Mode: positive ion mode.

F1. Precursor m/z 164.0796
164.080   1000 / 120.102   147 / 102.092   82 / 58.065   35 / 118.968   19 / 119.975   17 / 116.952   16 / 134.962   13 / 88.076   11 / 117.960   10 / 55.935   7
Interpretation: By mass alone: 88.076 C4H10NO+, 58.065 C3H8N+. Formula: undetermined. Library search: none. RT = 0.7 min

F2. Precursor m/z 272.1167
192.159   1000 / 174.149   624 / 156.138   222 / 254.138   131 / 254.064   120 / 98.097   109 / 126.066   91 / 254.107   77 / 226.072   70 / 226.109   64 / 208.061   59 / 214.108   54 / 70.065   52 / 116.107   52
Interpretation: Mass differences fit SO3 to 192.159. By mass alone: 98.097 C6H12N+, 70.065 C4H8N+. Tentative formulas, best first: C9H22NO6S+ 0.37. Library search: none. RT = 1.2 min

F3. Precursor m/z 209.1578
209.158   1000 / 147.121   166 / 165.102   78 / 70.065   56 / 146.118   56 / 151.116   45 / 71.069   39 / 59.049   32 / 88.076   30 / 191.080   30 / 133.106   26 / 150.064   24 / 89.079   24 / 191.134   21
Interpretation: The ion is C9H22NO4+. What was isolated is the M+1 isotope of that ion. RT = 1.2 min

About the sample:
Source given for the study: Cyanobacteria
Instrument: Q Exactive
Study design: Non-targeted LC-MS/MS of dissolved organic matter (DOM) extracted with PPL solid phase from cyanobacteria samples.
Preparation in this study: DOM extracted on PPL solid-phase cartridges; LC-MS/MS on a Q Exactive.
Material: dissolved organic matter PPL extract
Extract: PPL solid phase extraction
Project: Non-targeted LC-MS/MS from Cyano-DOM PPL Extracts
